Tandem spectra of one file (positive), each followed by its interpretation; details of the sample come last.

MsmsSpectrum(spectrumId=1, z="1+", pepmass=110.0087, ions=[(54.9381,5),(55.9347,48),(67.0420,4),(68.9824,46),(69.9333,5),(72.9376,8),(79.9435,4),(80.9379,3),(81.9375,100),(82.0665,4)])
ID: Likely inorganic or metal-containing ion.

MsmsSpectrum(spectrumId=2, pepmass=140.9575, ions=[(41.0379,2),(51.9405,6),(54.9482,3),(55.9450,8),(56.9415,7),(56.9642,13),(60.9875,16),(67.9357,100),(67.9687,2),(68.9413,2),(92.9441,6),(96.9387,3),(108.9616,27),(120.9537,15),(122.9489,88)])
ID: Likely inorganic or metal-containing ion.

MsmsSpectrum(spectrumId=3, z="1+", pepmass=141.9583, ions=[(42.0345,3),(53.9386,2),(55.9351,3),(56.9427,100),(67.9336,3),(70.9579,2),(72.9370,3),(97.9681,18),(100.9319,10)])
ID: Likely inorganic or metal-containing ion.

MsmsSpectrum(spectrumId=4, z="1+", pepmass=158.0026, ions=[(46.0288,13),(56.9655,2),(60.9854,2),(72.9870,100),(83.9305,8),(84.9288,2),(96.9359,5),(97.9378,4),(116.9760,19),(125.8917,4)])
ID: Likely inorganic or metal-containing ion.

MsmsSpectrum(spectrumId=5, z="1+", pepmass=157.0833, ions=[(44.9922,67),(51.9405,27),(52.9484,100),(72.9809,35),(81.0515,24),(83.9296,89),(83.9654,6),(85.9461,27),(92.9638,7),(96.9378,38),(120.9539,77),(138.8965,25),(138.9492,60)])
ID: Likely inorganic or metal-containing ion.

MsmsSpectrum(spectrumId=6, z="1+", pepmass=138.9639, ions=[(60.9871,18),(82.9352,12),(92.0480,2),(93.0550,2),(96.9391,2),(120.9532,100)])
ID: Likely inorganic or metal-containing ion.

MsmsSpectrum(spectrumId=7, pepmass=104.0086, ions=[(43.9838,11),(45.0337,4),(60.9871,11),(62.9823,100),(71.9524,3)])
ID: Likely inorganic or metal-containing ion.

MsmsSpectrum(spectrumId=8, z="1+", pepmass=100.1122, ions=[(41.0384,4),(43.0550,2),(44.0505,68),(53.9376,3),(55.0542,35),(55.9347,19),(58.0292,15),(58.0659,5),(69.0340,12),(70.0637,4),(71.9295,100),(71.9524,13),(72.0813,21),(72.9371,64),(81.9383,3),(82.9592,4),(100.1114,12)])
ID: Ion C6H14N+, likely [M+H]+ of C6H13N; structure open. Much of the strong signal is not assigned to this ion.

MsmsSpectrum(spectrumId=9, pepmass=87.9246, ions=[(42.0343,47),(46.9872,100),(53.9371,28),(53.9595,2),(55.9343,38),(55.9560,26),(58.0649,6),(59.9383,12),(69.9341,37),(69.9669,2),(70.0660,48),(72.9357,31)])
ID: Likely inorganic or metal-containing ion.

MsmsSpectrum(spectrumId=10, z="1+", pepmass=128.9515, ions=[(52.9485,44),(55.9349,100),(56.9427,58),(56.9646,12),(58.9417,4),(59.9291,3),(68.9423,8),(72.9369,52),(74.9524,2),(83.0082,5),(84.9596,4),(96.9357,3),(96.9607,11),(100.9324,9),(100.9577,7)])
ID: Likely inorganic or metal-containing ion.

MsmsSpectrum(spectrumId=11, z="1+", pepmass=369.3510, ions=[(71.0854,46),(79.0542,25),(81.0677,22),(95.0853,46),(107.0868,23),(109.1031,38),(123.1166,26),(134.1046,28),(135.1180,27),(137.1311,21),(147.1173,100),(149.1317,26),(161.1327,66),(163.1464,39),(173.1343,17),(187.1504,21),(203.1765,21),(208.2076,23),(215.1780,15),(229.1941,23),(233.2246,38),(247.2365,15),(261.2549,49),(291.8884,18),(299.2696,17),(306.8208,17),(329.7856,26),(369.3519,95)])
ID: [M+H-H2O]+ of C27H46O; probably Cholesterol, CC(C)CCCC(C)C1CCC2C3CC=C4CC(O)CCC4(C)C3CCC12C or a near isomer.

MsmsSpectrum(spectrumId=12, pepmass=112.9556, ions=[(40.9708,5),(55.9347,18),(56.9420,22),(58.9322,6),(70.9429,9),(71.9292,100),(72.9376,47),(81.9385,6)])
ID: Likely inorganic or metal-containing ion.

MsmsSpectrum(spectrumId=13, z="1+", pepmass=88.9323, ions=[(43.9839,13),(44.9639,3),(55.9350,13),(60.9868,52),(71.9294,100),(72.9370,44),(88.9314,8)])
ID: Likely inorganic or metal-containing ion.

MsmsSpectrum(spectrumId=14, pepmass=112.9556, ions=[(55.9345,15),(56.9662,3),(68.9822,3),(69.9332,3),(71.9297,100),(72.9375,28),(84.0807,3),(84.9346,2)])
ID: Likely inorganic or metal-containing ion.

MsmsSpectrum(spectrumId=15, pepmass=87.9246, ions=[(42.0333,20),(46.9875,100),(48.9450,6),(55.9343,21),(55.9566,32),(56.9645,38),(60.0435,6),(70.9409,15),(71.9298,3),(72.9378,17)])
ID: Likely inorganic or metal-containing ion.

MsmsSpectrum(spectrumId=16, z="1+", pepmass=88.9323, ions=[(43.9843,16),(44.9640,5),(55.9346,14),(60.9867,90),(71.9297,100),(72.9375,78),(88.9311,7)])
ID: Likely inorganic or metal-containing ion.

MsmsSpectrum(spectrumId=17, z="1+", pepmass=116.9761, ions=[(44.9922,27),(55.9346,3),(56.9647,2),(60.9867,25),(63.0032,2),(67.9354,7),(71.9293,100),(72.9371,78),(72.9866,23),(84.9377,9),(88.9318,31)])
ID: Likely inorganic or metal-containing ion.

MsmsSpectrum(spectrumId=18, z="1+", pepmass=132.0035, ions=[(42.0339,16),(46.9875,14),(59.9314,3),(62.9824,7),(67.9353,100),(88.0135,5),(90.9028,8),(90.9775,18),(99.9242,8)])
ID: Likely inorganic or metal-containing ion.

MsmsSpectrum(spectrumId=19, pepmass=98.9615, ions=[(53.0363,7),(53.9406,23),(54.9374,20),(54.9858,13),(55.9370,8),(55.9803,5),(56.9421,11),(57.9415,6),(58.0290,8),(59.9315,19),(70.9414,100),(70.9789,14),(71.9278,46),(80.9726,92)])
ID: Likely inorganic or metal-containing ion.

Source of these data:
Organism or sample type: Homo sapiens
Acquired on: 6545 Q-TOF LC/MS
Study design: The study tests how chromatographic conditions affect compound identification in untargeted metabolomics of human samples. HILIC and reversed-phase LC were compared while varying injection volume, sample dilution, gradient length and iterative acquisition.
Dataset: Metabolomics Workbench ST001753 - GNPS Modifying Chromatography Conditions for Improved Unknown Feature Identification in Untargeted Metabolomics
